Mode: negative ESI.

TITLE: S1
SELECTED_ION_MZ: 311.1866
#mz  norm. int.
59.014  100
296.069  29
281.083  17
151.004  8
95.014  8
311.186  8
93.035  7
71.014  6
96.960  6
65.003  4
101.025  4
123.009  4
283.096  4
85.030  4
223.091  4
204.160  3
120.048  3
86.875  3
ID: Assigned ions: 95.014 C5H3O2-, 59.014 C2H3O2-. C17H27O5-; most likely C17H28O5 as [M-H]-. No structure assigned. (p = 0.79). Energy setting: 27.5.

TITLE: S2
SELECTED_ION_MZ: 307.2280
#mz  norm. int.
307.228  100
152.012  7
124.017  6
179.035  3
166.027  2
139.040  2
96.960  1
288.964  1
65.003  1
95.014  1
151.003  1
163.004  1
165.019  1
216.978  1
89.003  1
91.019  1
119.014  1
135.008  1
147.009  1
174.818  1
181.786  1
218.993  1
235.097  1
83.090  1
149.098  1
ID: By mass alone: 139.040 C7H7O3-, 95.014 C5H3O2-. Energy setting: 27.5.

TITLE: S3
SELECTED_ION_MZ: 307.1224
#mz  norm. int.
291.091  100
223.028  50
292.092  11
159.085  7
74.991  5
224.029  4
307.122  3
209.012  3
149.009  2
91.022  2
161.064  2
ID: Formula candidates: C13H23O6S- (69% of fragment height). Top candidate: [M-H]- of C13H24O6S. Under C13H23O6S-: main product ions: 291.091 C12H19O6S-, 223.028 C7H11O6S-, 159.085 C8H15OS-, 74.991 C2H3OS-. Energy setting: 27.5.

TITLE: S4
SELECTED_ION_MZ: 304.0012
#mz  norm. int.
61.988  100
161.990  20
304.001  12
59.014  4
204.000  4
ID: Unassigned. Energy setting: 27.5.

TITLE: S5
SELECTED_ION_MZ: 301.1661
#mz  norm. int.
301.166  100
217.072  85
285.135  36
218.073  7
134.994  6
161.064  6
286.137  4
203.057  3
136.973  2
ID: Formula candidates: C15H25O6- (60% of fragment height). Top candidate: [M-H]- of C15H26O6. Under C15H25O6-: assigned ions: 285.135 C14H21O6-, 217.072 C9H13O6-. Energy setting: 27.5.

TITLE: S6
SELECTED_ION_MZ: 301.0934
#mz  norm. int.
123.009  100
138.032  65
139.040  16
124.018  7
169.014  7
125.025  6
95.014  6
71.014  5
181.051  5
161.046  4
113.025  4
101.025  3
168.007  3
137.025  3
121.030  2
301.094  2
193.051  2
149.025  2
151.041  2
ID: Mass differences fit C6H10O5 to 139.040. Peaks explained: 181.051 C9H9O4-, 169.014 C7H5O5-, 139.040 C7H7O3-, 125.025 C6H5O3-, 95.014 C5H3O2-, 71.014 C3H3O2-. [M-H]- of C13H18O8; a weak lead is Tachioside, COc1cc(OC2OC(CO)C(O)C(O)C2O)ccc1O or something close to it. Likely class: Organooxygen compounds. (p = 0.51). Energy setting: 27.5.
Ranked candidates for C13H18O8 [M-H]-: Tachioside, COc1cc(OC2OC(CO)C(O)C(O)C2O)ccc1O, p=0.18; Methoxybenzenediol + O-Hex, COc1cc(O)ccc1OC1OC(CO)C(O)C(O)C1O, p=0.05; something else, p=0.77

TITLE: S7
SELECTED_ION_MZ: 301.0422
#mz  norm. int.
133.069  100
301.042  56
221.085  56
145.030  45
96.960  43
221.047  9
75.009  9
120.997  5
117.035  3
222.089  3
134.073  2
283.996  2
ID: Mass differences fit SO3 to 221.085. Formula candidates: C9H17O7S2- (77% of fragment height). Under C9H17O7S2-: main product ions: 221.085 C9H17O4S-, 145.030 C9H5O2-, 133.069 C6H13OS-, 120.997 C3H5O3S-, 96.960 HO4S-, 75.009 C2H3O3-. Energy setting: 27.5.

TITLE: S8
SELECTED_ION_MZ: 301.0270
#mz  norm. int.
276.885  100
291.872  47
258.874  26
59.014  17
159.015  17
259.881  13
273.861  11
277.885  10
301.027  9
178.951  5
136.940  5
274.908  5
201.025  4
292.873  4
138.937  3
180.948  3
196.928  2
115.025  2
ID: Likely inorganic or metal-containing ion. (p = 0.80). Energy setting: 27.5.

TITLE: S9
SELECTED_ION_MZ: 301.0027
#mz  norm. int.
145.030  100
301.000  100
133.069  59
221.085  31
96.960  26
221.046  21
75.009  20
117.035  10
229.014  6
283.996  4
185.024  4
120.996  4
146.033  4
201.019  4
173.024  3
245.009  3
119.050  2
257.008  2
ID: Mass differences fit SO3 to 221.046. By mass alone: 75.009 C2H3O3-. Energy setting: 27.5.

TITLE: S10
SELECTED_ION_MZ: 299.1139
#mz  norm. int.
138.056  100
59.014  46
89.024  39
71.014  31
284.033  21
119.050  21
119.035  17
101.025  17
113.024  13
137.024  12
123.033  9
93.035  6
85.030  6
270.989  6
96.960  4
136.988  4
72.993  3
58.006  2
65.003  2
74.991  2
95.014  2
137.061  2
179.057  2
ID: Mass differences fit C6H12O6 to 119.050. Main product ions: 89.024 C3H5O3-, 59.014 C2H3O2-. The ion is C14H19O7-. (p = 1.00). Energy setting: 27.5.

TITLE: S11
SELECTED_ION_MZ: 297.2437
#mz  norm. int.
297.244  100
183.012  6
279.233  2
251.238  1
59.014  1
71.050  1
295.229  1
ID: Mass differences fit H2O to 279.233, CH2O2 to 251.238. Assigned ions: 279.233 C18H31O2-, 251.238 C17H31O-, 71.050 C4H7O-, 59.014 C2H3O2-. The ion is C18H33O3-. Energy setting: 27.5.

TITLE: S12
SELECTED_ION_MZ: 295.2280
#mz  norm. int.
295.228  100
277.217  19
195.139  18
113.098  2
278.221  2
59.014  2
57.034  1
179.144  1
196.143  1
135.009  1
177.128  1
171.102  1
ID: Mass differences fit H2O to 277.217. Assigned ions: 277.217 C18H29O2-, 195.139 C12H19O2-, 113.098 C7H13O-. A weak lead: FA 18:2;O, C18H32O3, [M-H]-. (p = 0.54). Energy setting: 27.5.

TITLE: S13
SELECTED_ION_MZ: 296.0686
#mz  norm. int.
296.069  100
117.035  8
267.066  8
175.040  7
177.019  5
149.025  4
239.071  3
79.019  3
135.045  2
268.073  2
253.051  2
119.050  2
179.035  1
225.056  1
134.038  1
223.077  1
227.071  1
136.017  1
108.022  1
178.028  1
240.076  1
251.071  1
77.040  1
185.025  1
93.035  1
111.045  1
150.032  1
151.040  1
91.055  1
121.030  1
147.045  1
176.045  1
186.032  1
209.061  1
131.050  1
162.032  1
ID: Mass differences fit CO to 268.073. By mass alone: 93.035 C6H5O-, 79.019 C5H3O-, 77.040 C6H5-. Energy setting: 27.5.

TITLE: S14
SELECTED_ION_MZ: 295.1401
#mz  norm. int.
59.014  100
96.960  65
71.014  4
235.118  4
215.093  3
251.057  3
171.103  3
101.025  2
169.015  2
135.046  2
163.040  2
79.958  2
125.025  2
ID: C12H23O8-; most likely C10H20O6 as [M+CH3COO]-. No structure assigned. (p = 0.79). Energy setting: 27.5.

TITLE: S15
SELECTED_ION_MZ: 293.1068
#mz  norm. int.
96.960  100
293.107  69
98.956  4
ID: Formula candidates: C12H21O6S- (88% of fragment height). Top candidate: [M-H]- of C12H22O6S. Energy setting: 27.5.

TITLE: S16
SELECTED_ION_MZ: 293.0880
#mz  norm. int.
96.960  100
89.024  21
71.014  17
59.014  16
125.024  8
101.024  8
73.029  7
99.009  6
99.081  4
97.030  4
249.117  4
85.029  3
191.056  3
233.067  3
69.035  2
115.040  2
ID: By mass alone: 89.024 C3H5O3-, 71.014 C3H3O2-, 59.014 C2H3O2-. Often a marker: 89.024 (lactate); isomers are possible. Energy setting: 27.5.

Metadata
Organism listed for the study: Syzygium hancei
Acquired on: Q Exactive
Project: Reference metabolome of Syzygium hancei, several tissues, redundant spectra removed
